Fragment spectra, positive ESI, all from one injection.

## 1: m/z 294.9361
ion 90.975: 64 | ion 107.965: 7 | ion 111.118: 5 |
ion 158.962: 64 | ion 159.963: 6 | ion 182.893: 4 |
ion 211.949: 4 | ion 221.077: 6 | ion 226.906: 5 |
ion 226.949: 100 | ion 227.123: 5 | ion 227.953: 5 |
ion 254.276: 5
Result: Likely inorganic or metal-containing ion. (p = 0.80). RT 874 s.

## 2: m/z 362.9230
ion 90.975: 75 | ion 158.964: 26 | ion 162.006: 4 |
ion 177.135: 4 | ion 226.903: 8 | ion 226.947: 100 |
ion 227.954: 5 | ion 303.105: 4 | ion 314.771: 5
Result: Likely inorganic or metal-containing ion. (p = 0.80). RT 873 s.

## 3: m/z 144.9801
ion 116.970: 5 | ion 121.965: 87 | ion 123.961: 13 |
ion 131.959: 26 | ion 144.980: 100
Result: Likely inorganic or metal-containing ion. (p = 0.80). RT 861 s.

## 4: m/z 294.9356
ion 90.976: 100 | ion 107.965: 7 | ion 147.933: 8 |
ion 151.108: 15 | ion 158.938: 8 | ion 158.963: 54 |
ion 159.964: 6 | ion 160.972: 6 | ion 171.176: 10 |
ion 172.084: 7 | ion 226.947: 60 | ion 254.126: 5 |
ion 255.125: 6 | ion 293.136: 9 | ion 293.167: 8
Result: Likely inorganic or metal-containing ion. (p = 0.80). RT 862 s.

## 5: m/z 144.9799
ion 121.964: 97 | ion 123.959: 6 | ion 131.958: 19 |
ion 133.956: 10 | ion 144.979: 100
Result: Likely inorganic or metal-containing ion. (p = 0.80). RT 862 s.

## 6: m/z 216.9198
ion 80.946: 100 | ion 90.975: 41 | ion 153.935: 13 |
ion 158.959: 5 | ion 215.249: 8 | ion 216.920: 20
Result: Likely inorganic or metal-containing ion. A better scan would help confirm this. (p = 0.67). RT 860 s.

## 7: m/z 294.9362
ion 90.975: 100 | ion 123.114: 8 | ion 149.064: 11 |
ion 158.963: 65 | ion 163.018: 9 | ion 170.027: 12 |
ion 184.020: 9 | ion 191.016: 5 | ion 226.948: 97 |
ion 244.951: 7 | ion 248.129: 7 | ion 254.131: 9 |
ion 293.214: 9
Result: Probably not a sample metabolite as such: salt cluster ion, C4O4F6Na3+. (p = 0.97). RT 870 s.

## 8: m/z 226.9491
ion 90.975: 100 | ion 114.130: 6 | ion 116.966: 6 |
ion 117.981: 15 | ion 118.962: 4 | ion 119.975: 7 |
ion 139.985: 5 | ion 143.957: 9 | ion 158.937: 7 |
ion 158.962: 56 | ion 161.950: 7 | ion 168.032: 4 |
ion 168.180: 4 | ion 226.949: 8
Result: Probably not a sample metabolite as such: salt cluster ion, C3HO4F3Na3+. A better scan would help confirm this. (p = 0.94). RT 866 s.

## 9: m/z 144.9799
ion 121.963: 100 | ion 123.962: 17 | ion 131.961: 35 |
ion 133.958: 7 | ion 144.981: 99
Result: Likely inorganic or metal-containing ion. A better scan would help confirm this. (p = 0.78). RT 863 s.

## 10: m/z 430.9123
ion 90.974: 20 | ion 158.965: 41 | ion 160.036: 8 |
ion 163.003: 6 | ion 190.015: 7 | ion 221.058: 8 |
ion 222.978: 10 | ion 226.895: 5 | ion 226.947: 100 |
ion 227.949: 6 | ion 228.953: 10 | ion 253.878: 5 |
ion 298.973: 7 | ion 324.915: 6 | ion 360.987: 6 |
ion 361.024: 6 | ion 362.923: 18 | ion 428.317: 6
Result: Likely inorganic or metal-containing ion. (p = 0.80). RT 868 s.

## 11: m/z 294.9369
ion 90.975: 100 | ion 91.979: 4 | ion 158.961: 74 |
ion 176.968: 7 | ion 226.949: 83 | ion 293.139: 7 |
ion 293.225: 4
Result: Likely inorganic or metal-containing ion. (p = 0.80). RT 871 s.

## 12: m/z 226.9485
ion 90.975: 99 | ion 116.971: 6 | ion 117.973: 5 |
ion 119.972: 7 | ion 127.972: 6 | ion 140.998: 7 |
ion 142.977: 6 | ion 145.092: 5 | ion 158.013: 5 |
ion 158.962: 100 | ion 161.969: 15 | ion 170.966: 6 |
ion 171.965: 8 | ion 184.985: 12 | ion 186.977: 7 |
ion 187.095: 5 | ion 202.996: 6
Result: Likely inorganic or metal-containing ion. (p = 0.80). RT 865 s.

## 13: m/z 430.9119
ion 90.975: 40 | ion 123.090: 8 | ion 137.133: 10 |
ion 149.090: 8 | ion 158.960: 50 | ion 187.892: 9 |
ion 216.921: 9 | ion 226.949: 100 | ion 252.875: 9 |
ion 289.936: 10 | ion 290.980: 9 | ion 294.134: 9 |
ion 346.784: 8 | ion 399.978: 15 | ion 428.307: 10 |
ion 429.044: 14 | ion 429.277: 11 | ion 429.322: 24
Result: Likely inorganic or metal-containing ion. (p = 0.80). RT 868 s.

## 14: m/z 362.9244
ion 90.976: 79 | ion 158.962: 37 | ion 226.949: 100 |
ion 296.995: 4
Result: Likely inorganic or metal-containing ion. (p = 0.80). RT 874 s.

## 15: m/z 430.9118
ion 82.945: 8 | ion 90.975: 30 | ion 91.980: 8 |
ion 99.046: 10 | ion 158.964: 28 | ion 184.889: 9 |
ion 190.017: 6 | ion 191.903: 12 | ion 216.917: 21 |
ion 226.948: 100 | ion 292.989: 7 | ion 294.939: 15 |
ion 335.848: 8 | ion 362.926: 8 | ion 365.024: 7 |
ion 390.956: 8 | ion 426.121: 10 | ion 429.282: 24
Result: Likely inorganic or metal-containing ion. A better scan would help confirm this. (p = 0.78). RT 869 s.

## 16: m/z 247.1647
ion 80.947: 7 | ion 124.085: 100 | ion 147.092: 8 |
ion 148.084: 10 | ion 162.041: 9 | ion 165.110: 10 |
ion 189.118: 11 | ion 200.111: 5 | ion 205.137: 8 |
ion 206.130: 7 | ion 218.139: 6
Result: Ion formula probably C12H19N6+. A better scan would help confirm this. (p = 0.90). RT 873 s.
Peak assignments: m/z 124.085 C6H10N3+; m/z 147.092 C9H11N2+; m/z 218.139 C11H16N5+

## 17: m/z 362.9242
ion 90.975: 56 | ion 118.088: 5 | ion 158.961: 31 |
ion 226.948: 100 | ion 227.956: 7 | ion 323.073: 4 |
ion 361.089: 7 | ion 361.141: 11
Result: Likely inorganic or metal-containing ion. (p = 0.80). RT 872 s.

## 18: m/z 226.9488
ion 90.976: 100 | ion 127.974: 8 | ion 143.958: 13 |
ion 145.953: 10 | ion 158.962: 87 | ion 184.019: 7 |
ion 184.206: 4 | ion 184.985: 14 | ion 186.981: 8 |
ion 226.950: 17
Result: Likely inorganic or metal-containing ion. (p = 0.80). RT 863 s.

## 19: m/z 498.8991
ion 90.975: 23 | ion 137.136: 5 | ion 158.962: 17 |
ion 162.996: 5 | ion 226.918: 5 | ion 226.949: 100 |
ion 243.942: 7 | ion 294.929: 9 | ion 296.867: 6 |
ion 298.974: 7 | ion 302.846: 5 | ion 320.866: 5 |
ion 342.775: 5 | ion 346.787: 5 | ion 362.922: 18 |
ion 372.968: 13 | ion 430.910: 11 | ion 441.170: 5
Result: Likely inorganic or metal-containing ion. A better scan would help confirm this. (p = 0.78). RT 873 s.

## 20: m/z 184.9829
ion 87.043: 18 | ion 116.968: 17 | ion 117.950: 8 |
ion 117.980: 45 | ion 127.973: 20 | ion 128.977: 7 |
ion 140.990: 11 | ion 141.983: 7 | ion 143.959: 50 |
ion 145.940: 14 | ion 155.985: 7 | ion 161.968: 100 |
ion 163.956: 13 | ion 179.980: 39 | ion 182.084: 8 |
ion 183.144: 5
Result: Likely inorganic or metal-containing ion. (p = 0.80). RT 867 s.

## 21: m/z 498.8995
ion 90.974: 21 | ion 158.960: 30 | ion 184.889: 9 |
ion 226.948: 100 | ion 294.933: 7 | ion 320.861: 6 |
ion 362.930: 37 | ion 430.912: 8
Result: Likely inorganic or metal-containing ion. (p = 0.80). RT 875 s.

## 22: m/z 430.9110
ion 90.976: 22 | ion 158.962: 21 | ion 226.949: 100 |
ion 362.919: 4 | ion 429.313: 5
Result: Likely inorganic or metal-containing ion. (p = 0.80). RT 875 s.

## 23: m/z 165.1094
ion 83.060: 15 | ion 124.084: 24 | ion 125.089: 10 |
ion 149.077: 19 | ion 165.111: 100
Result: Ion formula probably C6H14N4Na+. A better scan would help confirm this. (p = 0.59). RT 871 s.
Peak assignments: m/z 83.060 C4H7N2+; m/z 124.084 C4H11N3Na+; m/z 165.111 C6H14N4Na+ precursor

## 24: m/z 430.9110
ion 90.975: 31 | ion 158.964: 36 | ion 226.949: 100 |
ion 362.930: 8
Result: Likely inorganic or metal-containing ion. (p = 0.80). RT 876 s.

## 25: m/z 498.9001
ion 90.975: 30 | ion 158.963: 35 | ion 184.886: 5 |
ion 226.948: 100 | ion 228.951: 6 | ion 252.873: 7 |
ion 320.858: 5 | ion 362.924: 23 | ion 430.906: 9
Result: Likely inorganic or metal-containing ion. (p = 0.80). RT 876 s.

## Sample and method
Acquired on: maXis
This injection: run type: blank
Dataset: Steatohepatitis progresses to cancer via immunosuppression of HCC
